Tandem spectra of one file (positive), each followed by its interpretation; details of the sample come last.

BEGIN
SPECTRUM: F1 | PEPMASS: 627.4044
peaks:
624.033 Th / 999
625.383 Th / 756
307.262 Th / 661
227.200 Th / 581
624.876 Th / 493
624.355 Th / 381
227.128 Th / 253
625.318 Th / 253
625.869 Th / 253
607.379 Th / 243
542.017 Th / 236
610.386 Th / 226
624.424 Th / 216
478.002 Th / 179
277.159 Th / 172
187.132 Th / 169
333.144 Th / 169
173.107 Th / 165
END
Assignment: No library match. Formula: undetermined. Small ions: 173.107 C11H13N2+. Retention 350 s.

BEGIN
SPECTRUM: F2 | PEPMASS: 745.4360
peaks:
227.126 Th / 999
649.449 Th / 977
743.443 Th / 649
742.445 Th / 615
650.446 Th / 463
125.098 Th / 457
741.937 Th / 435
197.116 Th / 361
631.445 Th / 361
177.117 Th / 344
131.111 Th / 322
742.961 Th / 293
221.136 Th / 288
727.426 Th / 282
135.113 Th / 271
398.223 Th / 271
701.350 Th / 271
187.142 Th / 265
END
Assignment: Ion formula probably C38H65O14+. Retention 352 s.

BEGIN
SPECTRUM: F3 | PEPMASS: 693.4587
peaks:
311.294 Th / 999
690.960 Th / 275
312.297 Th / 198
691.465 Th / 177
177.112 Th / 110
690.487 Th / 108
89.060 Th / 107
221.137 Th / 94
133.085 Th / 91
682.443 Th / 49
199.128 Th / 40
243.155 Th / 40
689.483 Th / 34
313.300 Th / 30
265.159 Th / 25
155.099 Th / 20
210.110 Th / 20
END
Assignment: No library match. Ranked ion formulas (unconfirmed): C39H65O10+ (46% of fragment height). Small ions: 133.085 C6H13O3+, 89.060 C4H9O2+. Retention 457 s.

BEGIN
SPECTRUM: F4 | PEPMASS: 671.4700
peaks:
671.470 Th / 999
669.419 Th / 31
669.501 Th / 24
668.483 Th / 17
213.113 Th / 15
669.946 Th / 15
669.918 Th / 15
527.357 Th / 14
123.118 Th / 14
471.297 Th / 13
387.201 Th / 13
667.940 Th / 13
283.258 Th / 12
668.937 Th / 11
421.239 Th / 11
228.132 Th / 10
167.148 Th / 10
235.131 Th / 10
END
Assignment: Ion formula probably C37H67O10+. A better scan would help confirm this. Retention 491 s.

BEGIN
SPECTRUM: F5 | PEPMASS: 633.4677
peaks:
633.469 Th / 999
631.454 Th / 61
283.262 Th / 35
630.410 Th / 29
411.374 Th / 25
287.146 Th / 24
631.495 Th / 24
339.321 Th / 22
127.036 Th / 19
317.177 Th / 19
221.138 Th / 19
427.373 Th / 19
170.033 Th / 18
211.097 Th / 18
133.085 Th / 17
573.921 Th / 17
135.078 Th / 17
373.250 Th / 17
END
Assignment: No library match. Formula: undetermined. Small ions: 133.085 C6H13O3+. Retention 509 s.

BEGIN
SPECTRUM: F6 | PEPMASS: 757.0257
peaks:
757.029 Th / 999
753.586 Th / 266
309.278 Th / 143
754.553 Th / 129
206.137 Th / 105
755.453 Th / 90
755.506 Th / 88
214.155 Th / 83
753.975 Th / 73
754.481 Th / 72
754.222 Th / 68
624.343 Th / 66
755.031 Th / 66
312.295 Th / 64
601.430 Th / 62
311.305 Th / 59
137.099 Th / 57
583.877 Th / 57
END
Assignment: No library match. Formula: undetermined. Retention 558 s.

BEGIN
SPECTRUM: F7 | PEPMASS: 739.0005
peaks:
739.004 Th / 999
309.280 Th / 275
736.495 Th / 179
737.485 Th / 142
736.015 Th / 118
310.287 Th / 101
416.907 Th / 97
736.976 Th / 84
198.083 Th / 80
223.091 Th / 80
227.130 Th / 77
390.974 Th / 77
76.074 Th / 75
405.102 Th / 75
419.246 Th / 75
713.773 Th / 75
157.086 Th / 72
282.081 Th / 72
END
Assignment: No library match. Formula: undetermined. Small ions: 157.086 C8H13O3+. Retention 601 s.
